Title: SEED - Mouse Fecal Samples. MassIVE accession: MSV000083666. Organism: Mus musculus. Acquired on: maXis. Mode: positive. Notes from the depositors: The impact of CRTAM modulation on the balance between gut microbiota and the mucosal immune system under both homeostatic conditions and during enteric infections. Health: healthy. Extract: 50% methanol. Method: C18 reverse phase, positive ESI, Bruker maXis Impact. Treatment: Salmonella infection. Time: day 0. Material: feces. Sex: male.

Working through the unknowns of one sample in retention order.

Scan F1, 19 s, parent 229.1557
strong (>30%): 142.0873 [C7H12NO2+ (C4H9NO lost)] 229.1556 [precursor]
medium (5-30%): 70.0664 [C4H8N+] 96.0820 [C6H10N+] 112.0517 114.0559 [C5H8NO2+] 143.0910
weak (<5%): 84.0823 95.0258 98.0619 110.0719 114.0929 116.0711 124.0762 [C7H10NO+] 126.0924 170.0818
Interpretation: [M]+ of C11H21N2O3; best candidate, uncertain: Tmap, CC(C(=O)N1CCCC1C(=O)[O-])[N+](C)(C)C.
Candidates, with the chance of each: Tmap, CC(C(=O)N1CCCC1C(=O)[O-])[N+](C)(C)C as [M]+ (68%); C[N+](C)(C)CCC(=O)N1CCCC1C(=O)O as [M]+ (in silico) (3%); something else (29%)

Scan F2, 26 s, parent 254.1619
strong (>30%): 190.0610 195.1138 [C10H15N2O2+ (CH5N3 lost)]
medium (5-30%): 70.0667 95.0600 [C5H7N2+] 98.0618 110.0708 [C5H8N3+] 120.0819 [C8H10N+] 125.0719 [C6H9N2O+] 126.0557 [C6H8NO2+] 136.0782 137.0465 [C5H5N4O+] 167.1182 [C9H15N2O+ (C2H5N3O lost)] 169.1342 [C9H17N2O+ (C2H3N3O lost)] 194.1305 [C10H16N3O+ (CH4N2O lost)] 196.1145 197.1302 [C10H17N2O2+ (CH3N3 lost)] 210.1118 236.0676 254.1628 [precursor]
weak (<5%): 84.0797 93.0459 103.0558 108.0462 121.0847 122.0966 130.0863 137.0814 148.0763 152.1076 [C9H14NO+] 153.0564 168.0685 180.0636 190.0997 191.0672 192.0693 208.0954
Interpretation: C11H20N5O2+; most likely C11H19N5O2 as [M+H]+. No structure assigned. Likely class: Carboxylic acids and derivatives. A better scan would help confirm this.
Candidates for C11H19N5O2 [M+H]+, with the chance of each: Verpacamide A, NC(N)=NCCCC1NC(=O)C2CCCN2C1=O (46%); something else (54%)

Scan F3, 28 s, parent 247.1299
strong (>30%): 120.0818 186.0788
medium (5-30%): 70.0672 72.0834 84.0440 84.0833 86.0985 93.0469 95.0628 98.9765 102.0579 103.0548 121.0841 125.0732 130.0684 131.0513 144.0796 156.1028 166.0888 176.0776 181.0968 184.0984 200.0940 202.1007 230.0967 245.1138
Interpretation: Best ion formula, uncertain: C10H19N2O5+. A better scan would help confirm this.

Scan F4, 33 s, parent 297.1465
strong (>30%): 84.0825 120.0816 [C8H10N+] 126.0553 [C6H8NO2+] 297.1451 [precursor]
medium (5-30%): 86.0990 103.0550 [C8H7+] 110.0721 114.0672 121.0893 125.0706 [C6H9N2O+] 126.0922 [C7H12NO+] 127.0570 130.0878 [C6H12NO2+] 148.1129 [C10H14N+] 150.1033 154.0887 175.0393 190.0628 192.1144 [C12H16O2+•] 210.1177 255.1393
weak (<5%): 98.9764 116.0740 122.0730 129.1022 [C6H13N2O+] 139.0991 140.0823 152.0737 156.0814 [C11H10N+] 164.1204 165.0717 [C13H9+] 193.0930 196.0599 213.1325 218.0580 240.0874
Interpretation: C14H21N2O5+; most likely C14H20N2O5 as [M+H]+. No structure assigned. Likely class: Carboxylic acids and derivatives. A better scan would help confirm this.
Candidates for C14H20N2O5 [M+H]+, with the chance of each: CC(=O)NC(CCCCn1cc(O)c(=O)cc1C)C(=O)O (in silico) (7%); CC(=O)NC(CCCCn1ccc(=O)c(O)c1C)C(=O)O (in silico) (5%); CC(=O)NC(CCCCNCC(=O)c1ccco1)C(=O)O (in silico) (4%); something else (84%)

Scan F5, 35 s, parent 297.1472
strong (>30%): 84.0822 [C5H10N+] 126.0553 [C6H8NO2+] 192.1059 255.1389 297.1458 [precursor]
medium (5-30%): 86.0976 [C5H12N+] 110.0714 120.0818 [C8H10N+] 126.0924 [C7H12NO+] 127.0597 130.0863 [C6H12NO2+] 140.0834 150.1018 154.0854 164.0705 [C9H10NO2+] 175.0401 193.1095 194.1181 [C11H16NO2+] 209.1317 210.1144 [C11H16NO3+ (C3H5NO2 lost)] 211.1189 237.1376 251.1412 [C13H19N2O3+ (CH2O2 lost)] 253.1536
weak (<5%): 70.0680 74.0246 [C2H4NO2+] 103.0567 128.1071 [C7H14NO+] 131.0893 138.0519 152.1226 162.0644 162.0953 166.0861 [C9H12NO2+] 252.0992 256.1390
Interpretation: C14H21N2O5+; most likely C14H20N2O5 as [M+H]+. No structure assigned. Likely class: Carboxylic acids and derivatives.
Candidates for C14H20N2O5 [M+H]+, with the chance of each: CC(=O)NC(CCCCn1cc(O)c(=O)cc1C)C(=O)O (in silico) (7%); CC(=O)NC(CCCCn1ccc(=O)c(O)c1C)C(=O)O (in silico) (5%); CC(=O)NC(CCCCNCC(=O)c1ccco1)C(=O)O (in silico) (4%); something else (84%)

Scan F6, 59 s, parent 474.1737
strong (>30%): 327.1206 345.1312 [C15H17N6O4+]
medium (5-30%): 132.0456 [C8H6NO+] 259.1191 284.1147 328.1239 346.1346
weak (<5%): 134.0605 151.0628 194.0679 242.0924 260.1235 285.1170 302.1281 303.1256 329.1240 474.1719 [precursor]
Interpretation: Likely Folinic acid, Nc1nc(=O)c2c([nH]1)NCC(CNc1ccc(C(=O)NC(CCC(=O)O)C(=O)O)cc1)N2C=O (C20H23N7O7, [M+H]+). Likely class: Carboxylic acids and derivatives.
Candidates for C20H23N7O7 [M+H]+, with the chance of each: Folinic acid, Nc1nc(=O)c2c([nH]1)NCC(CNc1ccc(C(=O)NC(CCC(=O)O)C(=O)O)cc1)N2C=O (75%); CN1C(=O)c2nc(N)nc(=O)n2CC1CNc1ccc(C(=O)NC(CCC(=O)O)C(=O)O)cc1 (5%); 10-Formyltetrahydrofolate, Nc1nc2c(c(=O)[nH]1)NC(CN(C=O)c1ccc(C(=O)NC(CCC(=O)O)C(=O)O)cc1)CN2 (3%); something else (17%)

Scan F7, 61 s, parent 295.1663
strong (>30%): 86.0978 [C5H12N+] 120.0823 [C8H10N+] 136.0640 [C7H8N2O+•] 164.0937
medium (5-30%): 84.0458 [C4H6NO+] 84.0817 [C5H10N+] 102.0563 [C4H8NO2+] 105.0360 119.0494 [C8H7O+] 123.0456 [C7H7O2+] 126.0553 [C6H8NO2+] 130.0868 [C6H12NO2+] 147.0456 [C9H7O2+] 165.0556 [C9H9O3+] 178.0327 182.0820 [C9H12NO3+] 182.1307 231.1138 [C13H15N2O2+ (C2H8O2 lost)] 255.1370 293.1865
weak (<5%): 69.0714 132.0696 137.0637 166.0838 269.0871
Interpretation: [M+H]+ of C15H22N2O4; a weak lead is H-Leu-Tyr-OH, CC(C)CC(N)C(=O)NC(Cc1ccc(O)cc1)C(=O)O or something close to it. Likely class: Carboxylic acids and derivatives.
Candidates for C15H22N2O4 [M+H]+, with the chance of each: H-Leu-Tyr-OH, CC(C)CC(N)C(=O)NC(Cc1ccc(O)cc1)C(=O)O (11%); Ile-Tyr, CCC(C)C(N)C(=O)NC(Cc1ccc(O)cc1)C(=O)O (4%); something else (85%)

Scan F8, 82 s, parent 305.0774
strong (>30%): 116.0505 [C8H6N+] 144.0447 [C9H6NO+] 172.0411 [C10H6NO2+] 187.0870 [C11H11N2O+]
medium (5-30%): 145.0493 146.0598 [C9H8NO+] 160.0756 [C10H10NO+] 170.0602 [C11H8NO+] 173.0432 173.0708 [C10H9N2O+] 188.0940 189.0660 [C10H9N2O2+] 190.0504 [C10H8NO3+] 199.0508 [C11H7N2O2+] 201.0671 [C11H9N2O2+] 215.0807 245.0592 305.0799 [precursor]
weak (<5%): 84.0832 89.0403 159.0503 174.0539 177.0431 183.0548 212.0847 216.0858 241.0624
Interpretation: [M+H]+ of C14H12N2O6; a weak lead is 2-(2-oxo-1,2-dihydroquinoline-4-carboxamido)succinic acid, O=C(O)CC(NC(=O)c1cc(O)nc2ccccc12)C(=O)O or something close to it.
Candidates for C14H12N2O6 [M+H]+, with the chance of each: 2-(2-oxo-1,2-dihydroquinoline-4-carboxamido)succinic acid, O=C(O)CC(NC(=O)c1cc(O)nc2ccccc12)C(=O)O (30%); something else (70%)

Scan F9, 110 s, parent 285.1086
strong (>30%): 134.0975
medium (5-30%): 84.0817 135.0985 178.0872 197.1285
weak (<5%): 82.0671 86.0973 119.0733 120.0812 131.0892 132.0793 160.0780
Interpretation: Ranked ion formulas (unconfirmed): C12H17N2O6+, score 0.75. The first would be C12H16N2O6 as [M+H]+. If C12H17N2O6+: assigned ions: 197.1285 C10H17N2O2+, 178.0872 C10H12NO2+, 134.0975 C9H12N+, 86.0973 C5H12N+, 84.0817 C5H10N+. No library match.

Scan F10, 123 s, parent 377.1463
strong (>30%): 159.0923 [C10H11N2+] 188.0704
medium (5-30%): 102.0533 120.0801 130.0676 132.0818 [C9H10N+] 145.0584 146.0608 [C9H8NO+] 170.0562 [C6H8N3O3+] 189.0731 195.0489 205.0988 [C11H13N2O2+] 216.1213 279.1349 [C14H19N2O4+ (C3H2N2O2 lost)]
weak (<5%): 107.0501 [C7H7O+] 133.0885 140.9855 147.0433 187.0869 [C11H11N2O+]
Interpretation: Likely NC(CC(=O)O)C(=O)NCC(=O)NC(Cc1c[nH]c2ccccc12)C(=O)O or a close isomer (C17H20N4O6, [M+H]+).
Candidates for C17H20N4O6 [M+H]+, with the chance of each: NC(CC(=O)O)C(=O)NCC(=O)NC(Cc1c[nH]c2ccccc12)C(=O)O (71%); NCC(=O)NC(CC(=O)O)C(=O)NC(Cc1c[nH]c2ccccc12)C(=O)O (4%); something else (25%)

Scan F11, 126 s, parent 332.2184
strong (>30%): 173.1291 [C8H17N2O2+]
medium (5-30%): 84.0798 101.0707 [C4H9N2O+] 110.0987 128.1081 [C7H14NO+] 129.1053 167.0707 [C9H11O3+] 168.0764 201.1212
weak (<5%): 72.0828 86.0979 [C5H12N+] 112.0772 [C6H10NO+] 116.0731 130.0628 174.1287 [C12H16N+]
Interpretation: C15H30N3O5+; most likely C15H29N3O5 as [M+H]+. No structure assigned.
Candidates for C15H29N3O5 [M+H]+, with the chance of each: Thr-Val-Ile, CCC(C)C(NC(=O)C(NC(=O)C(N)C(C)O)C(C)C)C(=O)O (19%); Thr-Val-Leu, CC(C)CC(NC(=O)C(NC(=O)C(N)C(C)O)C(C)C)C(=O)O (17%); something else (64%)

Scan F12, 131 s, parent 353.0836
strong (>30%): 130.0504 [C5H8NO3+]
medium (5-30%): 84.0460 88.0224 [C3H6NS+] 110.0720 131.0538 134.0280 [C4H8NO2S+] 163.0379
weak (<5%): 83.0501 114.0569 116.0713 135.0336 142.9403 147.0450 172.0592 180.0524 217.9874 254.0125 259.0762 265.0877 274.0913
Interpretation: Best ion formula, uncertain: C12H21N2O6S2+.
Candidates for C12H20N2O6S2 [M+H]+, with the chance of each: CSCSCC(NC(=O)CCC(NC(C)=O)C(=O)O)C(=O)O (in silico) (10%); something else (90%)

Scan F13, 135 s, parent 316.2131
strong (>30%): 102.0927 [C5H12NO+] 159.1132
medium (5-30%): 72.0820 [C4H10N+] 84.0811 [C5H10N+] 86.0985 115.0409 123.1169 [C9H15+] 128.1055 170.0601 173.1313 195.0939 316.2119 [precursor]
weak (<5%): 135.0789 151.0421 277.1288
Interpretation: C16H30NO5+; most likely C16H29NO5 as [M+H]+. No structure assigned. A better scan would help confirm this.
Candidates for C16H29NO5 [M+H]+, with the chance of each: COC(=O)CCC(=O)OCCN1C(C)(C)CC(O)CC1(C)C (9%); CC1(C)CC(OC(=O)CCCC(=O)O)CC(C)(C)N1CCO (in silico) (3%); something else (88%)

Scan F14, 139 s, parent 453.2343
strong (>30%): 453.2346 [precursor]
medium (5-30%): 177.1014 203.1042 [C8H15N2O4+] 304.2055 [C19H28O3+•] 348.1933 [C18H26N3O4+] 349.1969 365.2529 366.2044 [C18H28N3O5+ (C3H5NO2 lost)] 409.2465 [C20H33N4O5+ (CO2 lost)] 411.2279
weak (<5%): 70.0670 84.0799 86.0975 [C5H12N+] 110.0994 116.0739 130.0878 [C6H12NO2+] 148.0755 195.0740 [C4H11N4O5+] 210.0897 221.1267 224.1069 238.1225 238.1514 241.0811 279.0980 [C13H15N2O5+] 279.1292 282.1423 306.1825 [C16H24N3O3+] 308.1659 [C20H22NO2+] 322.2189 365.2213 [C18H29N4O4+ (C3H4O3 lost)] 367.2325 391.2353 [C20H31N4O4+ (CH2O3 lost)] 407.2281 435.2234 [C21H31N4O6+ (H2O lost)] 437.1878
Interpretation: Best ion formula, uncertain: C21H33N4O7+.

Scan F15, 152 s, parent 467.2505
strong (>30%): 467.2503 [precursor]
medium (5-30%): 191.1178 [C11H15N2O+] 243.0661 [C14H11O4+] 251.1415 [C13H19N2O3+] 252.1715 [C13H22N3O2+] 271.0601 296.1640 [C16H24O5+•] 318.2184 [C18H28N3O2+] 362.2083 [C19H28N3O4+] 380.2175 381.2535 423.2602 [C21H35N4O5+ (CO2 lost)] 425.2399 [C20H33N4O6+ (C2H2O lost)]
weak (<5%): 86.0974 [C5H12N+] 110.0714 [C5H8N3+] 148.1136 [C10H14N+] 149.0241 [C8H5O3+] 159.1174 [C12H15+] 187.1089 [C8H15N2O3+] 215.0722 [C13H11O3+] 217.1278 244.0708 272.0691 316.2027 [C18H26N3O2+] 319.2209 320.1961 320.2297 336.2355 363.2088 379.2377 379.2694 380.2743 421.2466 [C21H33N4O5+ (CH2O2 lost)] 424.2618 426.2440 449.2398 [C22H33N4O6+ (H2O lost)]
Interpretation: C22H35N4O7+; most likely C22H34N4O7 as [M+H]+. No structure assigned. A better scan would help confirm this.
Candidates for C22H34N4O7 [M+H]+, with the chance of each: CC(=O)NC(CCCCN=c1ccn(CCCCC(NC(C)=O)C(=O)O)c(C)c1O)C(=O)O (22%); something else (78%)

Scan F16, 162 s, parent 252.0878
strong (>30%): 120.0818 [C8H10N+] 146.0609 [C9H8NO+]
medium (5-30%): 103.0544 [C8H7+] 121.0860 162.0553 [C9H8NO2+ (C3H6O3 lost)] 188.0703 206.0795
weak (<5%): 107.0511 118.0653 [C8H8N+] 130.0785 174.0932 [C11H12NO+ (CH2O4 lost)] 201.0061
Interpretation: [M+H]+ of C12H13NO5; best candidate, uncertain: n-carboxyacetyl-d-phenylalanine, O=C(O)CC(=O)NC(Cc1ccccc1)C(=O)O.
Candidates for C12H13NO5 [M+H]+, with the chance of each: n-carboxyacetyl-d-phenylalanine, O=C(O)CC(=O)NC(Cc1ccccc1)C(=O)O (51%); something else (49%)
